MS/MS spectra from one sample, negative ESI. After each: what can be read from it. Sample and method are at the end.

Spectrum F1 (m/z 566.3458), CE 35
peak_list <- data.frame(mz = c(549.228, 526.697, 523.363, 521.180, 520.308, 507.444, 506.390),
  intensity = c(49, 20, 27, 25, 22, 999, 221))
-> Ion formula C27H53NO9P-; adduct and structure open. This scan alone may not settle the call. Much of the strong signal is not assigned to this ion. Observed at 95.0 min.

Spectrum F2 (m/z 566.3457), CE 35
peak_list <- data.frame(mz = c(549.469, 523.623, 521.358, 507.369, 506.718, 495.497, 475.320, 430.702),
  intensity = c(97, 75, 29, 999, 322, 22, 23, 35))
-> Ion formula C27H53NO9P-; adduct and structure open. This scan alone may not settle the call. Much of the strong signal is not assigned to this ion. Observed at 94.9 min.

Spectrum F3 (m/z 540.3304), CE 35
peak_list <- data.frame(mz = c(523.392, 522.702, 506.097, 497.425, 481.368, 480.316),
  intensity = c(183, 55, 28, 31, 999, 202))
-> Ion formula probably C25H51NO9P-. Much of the strong signal is not assigned to this ion. Observed at 94.9 min.

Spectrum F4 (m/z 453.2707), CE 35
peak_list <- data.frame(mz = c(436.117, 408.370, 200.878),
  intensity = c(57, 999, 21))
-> Ion formula probably C22H37N4O6-. This scan alone may not settle the call. Much of the strong signal is not assigned to this ion. Observed at 95.0 min.

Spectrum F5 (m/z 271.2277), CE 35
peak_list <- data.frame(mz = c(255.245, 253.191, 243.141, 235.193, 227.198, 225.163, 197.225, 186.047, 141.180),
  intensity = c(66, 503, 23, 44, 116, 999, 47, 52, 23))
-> Ion formula probably C16H31O3-. Much of the strong signal is not assigned to this ion. Observed at 95.1 min.

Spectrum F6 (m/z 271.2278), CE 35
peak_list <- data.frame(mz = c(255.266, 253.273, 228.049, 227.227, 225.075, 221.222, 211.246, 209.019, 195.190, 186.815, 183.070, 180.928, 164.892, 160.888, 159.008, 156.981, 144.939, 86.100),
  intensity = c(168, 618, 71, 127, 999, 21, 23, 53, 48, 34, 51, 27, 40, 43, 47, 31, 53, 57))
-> Ion formula probably C16H31O3-. Much of the strong signal is not assigned to this ion. Observed at 95.2 min.

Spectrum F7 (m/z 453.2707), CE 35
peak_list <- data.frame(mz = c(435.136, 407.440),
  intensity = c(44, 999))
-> Ion formula probably C22H37N4O6-. This scan alone may not settle the call. Much of the strong signal is not assigned to this ion. Observed at 95.1 min.

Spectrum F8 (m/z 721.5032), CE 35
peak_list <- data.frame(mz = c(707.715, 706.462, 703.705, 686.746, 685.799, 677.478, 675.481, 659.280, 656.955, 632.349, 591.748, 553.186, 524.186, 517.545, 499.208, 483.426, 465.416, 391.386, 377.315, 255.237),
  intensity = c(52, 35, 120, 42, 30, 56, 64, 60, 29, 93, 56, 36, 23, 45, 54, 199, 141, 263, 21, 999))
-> Ion formula probably C38H74O10P-. This scan alone may not settle the call. Much of the strong signal is not assigned to this ion. Observed at 95.8 min.

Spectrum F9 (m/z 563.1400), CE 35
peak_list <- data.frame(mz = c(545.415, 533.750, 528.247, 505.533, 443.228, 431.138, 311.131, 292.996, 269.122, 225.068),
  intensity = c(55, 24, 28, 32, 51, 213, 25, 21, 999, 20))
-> Ion formula probably C26H27O14-. This scan alone may not settle the call. The spectrum may be mixed. Observed at 96.0 min.

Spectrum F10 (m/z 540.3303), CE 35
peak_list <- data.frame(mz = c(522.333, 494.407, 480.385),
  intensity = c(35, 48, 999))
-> Ion formula probably C25H51NO9P-. Much of the strong signal is not assigned to this ion. Observed at 95.9 min.

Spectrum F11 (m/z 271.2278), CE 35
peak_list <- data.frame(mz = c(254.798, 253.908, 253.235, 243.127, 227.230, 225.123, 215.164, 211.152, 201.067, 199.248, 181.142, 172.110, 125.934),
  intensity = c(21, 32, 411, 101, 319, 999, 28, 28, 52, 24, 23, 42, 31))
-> Ion formula probably C16H31O3-. Much of the strong signal is not assigned to this ion. Observed at 95.6 min.

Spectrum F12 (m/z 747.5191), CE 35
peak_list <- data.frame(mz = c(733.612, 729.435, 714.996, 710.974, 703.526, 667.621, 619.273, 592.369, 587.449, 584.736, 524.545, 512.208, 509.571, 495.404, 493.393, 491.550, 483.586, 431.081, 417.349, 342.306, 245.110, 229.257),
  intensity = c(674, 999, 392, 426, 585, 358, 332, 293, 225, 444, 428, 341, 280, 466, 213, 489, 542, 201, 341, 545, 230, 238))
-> Ion formula probably C40H76O10P-. This scan alone may not settle the call. The spectrum may be mixed. Observed at 95.8 min.

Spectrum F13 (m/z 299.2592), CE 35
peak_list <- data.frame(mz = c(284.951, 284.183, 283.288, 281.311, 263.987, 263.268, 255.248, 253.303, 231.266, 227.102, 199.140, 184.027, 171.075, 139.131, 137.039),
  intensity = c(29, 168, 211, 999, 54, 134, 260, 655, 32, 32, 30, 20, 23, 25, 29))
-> Ion formula probably C18H35O3-. Much of the strong signal is not assigned to this ion. Observed at 95.8 min.

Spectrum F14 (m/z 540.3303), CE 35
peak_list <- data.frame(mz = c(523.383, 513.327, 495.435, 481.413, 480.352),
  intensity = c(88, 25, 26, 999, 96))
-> Ion formula probably C25H51NO9P-. Much of the strong signal is not assigned to this ion. Observed at 94.9 min.

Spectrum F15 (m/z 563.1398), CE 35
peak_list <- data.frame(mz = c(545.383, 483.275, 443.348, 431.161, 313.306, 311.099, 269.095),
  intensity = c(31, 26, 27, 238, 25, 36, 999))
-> Ion formula C26H27O14-; adduct and structure open. This scan alone may not settle the call. The spectrum may be mixed. Observed at 94.9 min.

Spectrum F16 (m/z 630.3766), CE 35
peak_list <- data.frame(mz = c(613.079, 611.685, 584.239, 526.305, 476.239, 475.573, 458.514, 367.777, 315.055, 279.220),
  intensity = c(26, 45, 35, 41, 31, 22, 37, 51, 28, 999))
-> Candidate ion formulas, none certain: C32H57NO9P- (score 0.67, explains 41%); C34H52N3O8- (score 0.09, explains 46%). Top candidate: [M-H]- of C32H58NO9P. Observed at 95.2 min.

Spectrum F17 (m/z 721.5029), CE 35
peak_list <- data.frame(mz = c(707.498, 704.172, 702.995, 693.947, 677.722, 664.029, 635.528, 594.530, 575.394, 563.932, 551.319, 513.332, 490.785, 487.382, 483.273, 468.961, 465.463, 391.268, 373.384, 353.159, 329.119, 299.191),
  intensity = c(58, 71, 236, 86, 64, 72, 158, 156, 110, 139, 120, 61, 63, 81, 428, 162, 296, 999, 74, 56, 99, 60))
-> Ion formula probably C38H74O10P-. This scan alone may not settle the call. Observed at 95.7 min.

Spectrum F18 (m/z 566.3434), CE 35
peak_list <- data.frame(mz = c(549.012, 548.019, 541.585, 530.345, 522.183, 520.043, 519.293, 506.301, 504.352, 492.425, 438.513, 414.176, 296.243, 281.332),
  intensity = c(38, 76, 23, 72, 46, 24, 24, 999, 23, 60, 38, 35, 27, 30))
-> Candidate ion formulas, none certain: C29H48N3O8- (score 0.10, explains 37%). Observed at 95.6 min.

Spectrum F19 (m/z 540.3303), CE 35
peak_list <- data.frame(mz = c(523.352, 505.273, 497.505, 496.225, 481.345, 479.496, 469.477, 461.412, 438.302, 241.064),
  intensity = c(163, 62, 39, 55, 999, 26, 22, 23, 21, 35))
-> Ion formula probably C25H51NO9P-. This scan alone may not settle the call. Much of the strong signal is not assigned to this ion. Observed at 95.4 min.

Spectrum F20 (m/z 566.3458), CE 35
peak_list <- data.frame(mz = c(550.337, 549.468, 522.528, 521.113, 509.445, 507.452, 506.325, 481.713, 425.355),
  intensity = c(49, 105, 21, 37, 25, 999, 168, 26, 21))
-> Ion formula probably C27H53NO9P-. This scan alone may not settle the call. Much of the strong signal is not assigned to this ion. Observed at 95.0 min.

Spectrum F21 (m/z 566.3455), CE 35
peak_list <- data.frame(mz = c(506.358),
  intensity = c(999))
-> Ion formula C27H53NO9P-; adduct and structure open. This scan alone may not settle the call. Observed at 95.0 min.

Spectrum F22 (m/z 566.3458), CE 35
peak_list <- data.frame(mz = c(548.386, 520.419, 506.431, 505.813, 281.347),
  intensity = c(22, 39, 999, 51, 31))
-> Ion formula C27H53NO9P-; adduct and structure open. This scan alone may not settle the call. Much of the strong signal is not assigned to this ion. Observed at 95.1 min.

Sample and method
Listed for the study as a whole: Petroselinum crispum, blank sample
Acquired on: LTQ-FT (Thermo Fisher Scientific)
Run details: tissue: root; organism: Petroselinum crispum; treatment: cultivation shelf grown
Title: LC-MS analysis of parsley
Repository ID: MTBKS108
